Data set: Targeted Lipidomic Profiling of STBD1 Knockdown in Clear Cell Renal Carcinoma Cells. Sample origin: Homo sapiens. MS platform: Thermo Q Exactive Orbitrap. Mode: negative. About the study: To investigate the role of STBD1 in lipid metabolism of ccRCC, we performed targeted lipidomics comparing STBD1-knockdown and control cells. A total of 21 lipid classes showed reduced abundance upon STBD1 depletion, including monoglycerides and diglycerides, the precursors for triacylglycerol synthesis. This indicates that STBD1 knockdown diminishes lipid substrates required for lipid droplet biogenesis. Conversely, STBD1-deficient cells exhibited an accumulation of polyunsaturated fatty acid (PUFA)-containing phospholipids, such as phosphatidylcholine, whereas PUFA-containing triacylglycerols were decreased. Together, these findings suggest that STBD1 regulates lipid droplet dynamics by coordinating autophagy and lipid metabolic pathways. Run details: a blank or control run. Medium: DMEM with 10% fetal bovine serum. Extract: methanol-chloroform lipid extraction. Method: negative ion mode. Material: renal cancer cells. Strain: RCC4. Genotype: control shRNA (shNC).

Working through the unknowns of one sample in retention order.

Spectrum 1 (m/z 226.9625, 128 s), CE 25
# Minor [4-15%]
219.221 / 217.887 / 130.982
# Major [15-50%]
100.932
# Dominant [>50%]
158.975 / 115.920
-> Likely inorganic or metal-containing ion. The spectrum may be mixed.

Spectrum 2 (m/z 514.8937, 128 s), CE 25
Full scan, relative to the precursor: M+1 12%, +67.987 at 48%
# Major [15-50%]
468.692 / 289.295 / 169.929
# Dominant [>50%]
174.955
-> Likely inorganic or metal-containing ion.

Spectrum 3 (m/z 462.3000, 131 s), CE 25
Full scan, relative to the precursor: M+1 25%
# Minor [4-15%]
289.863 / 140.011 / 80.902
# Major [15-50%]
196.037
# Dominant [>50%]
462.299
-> Ion C23H45NO6P-, likely [M-H]- of C23H46NO6P; structure open. This scan alone may not settle the call.
Annotated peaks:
- 462.299: precursor
- 196.037: C5H11NO5P-

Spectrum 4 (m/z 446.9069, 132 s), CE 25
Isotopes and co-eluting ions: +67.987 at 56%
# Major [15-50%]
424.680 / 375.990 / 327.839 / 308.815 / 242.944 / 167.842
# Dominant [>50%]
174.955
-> Likely inorganic or metal-containing ion.

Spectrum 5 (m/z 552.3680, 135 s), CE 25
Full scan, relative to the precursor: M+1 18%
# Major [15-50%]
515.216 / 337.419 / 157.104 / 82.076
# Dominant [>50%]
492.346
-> Best ion formula, uncertain: C27H55NO8P-. This scan alone may not settle the call.

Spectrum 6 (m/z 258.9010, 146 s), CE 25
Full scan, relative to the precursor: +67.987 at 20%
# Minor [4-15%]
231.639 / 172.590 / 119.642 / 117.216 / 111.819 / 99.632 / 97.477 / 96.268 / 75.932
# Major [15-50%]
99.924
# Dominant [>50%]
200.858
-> Likely inorganic or metal-containing ion. This scan alone may not settle the call.

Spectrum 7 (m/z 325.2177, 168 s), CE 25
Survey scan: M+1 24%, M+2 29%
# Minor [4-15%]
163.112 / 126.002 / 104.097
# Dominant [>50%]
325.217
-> Best ion formula, uncertain: C22H29O2-.

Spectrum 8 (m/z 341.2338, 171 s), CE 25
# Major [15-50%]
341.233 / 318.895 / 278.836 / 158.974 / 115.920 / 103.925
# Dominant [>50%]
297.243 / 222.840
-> Best ion formula, uncertain: C19H33O5-. Some main peaks are unassigned, so the spectrum may be mixed. The spectrum may be mixed.

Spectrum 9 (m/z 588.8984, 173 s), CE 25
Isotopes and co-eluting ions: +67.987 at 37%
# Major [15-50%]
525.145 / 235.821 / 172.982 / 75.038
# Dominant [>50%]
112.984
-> Likely inorganic or metal-containing ion.

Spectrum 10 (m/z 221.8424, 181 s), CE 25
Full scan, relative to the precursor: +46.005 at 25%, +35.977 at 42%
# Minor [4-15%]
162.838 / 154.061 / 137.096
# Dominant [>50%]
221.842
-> Likely inorganic or metal-containing ion. This scan alone may not settle the call.

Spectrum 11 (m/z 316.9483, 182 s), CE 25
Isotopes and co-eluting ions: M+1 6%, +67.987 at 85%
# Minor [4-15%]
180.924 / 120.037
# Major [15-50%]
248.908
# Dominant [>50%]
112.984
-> Likely inorganic or metal-containing ion.

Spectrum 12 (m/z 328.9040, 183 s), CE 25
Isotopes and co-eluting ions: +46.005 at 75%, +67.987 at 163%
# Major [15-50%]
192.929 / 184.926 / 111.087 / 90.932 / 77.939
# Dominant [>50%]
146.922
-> Likely inorganic or metal-containing ion.

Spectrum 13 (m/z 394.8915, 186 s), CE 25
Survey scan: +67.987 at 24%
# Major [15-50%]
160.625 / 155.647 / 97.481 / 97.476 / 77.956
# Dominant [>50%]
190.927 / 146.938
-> Likely inorganic or metal-containing ion. This scan alone may not settle the call.

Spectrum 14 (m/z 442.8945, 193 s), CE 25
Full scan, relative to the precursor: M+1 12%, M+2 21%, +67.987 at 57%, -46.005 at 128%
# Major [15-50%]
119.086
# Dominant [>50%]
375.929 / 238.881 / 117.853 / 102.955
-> Likely inorganic or metal-containing ion.

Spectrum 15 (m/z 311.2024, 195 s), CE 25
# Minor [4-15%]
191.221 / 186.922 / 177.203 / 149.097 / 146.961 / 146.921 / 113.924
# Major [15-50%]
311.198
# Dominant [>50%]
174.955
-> Best ion formula, uncertain: C21H27O2-. Some main peaks are unassigned, so the spectrum may be mixed. The spectrum may be mixed.

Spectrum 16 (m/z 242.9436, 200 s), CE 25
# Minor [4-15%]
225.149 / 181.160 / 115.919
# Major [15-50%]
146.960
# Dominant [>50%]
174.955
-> Likely inorganic or metal-containing ion. This scan alone may not settle the call. The spectrum may be mixed.
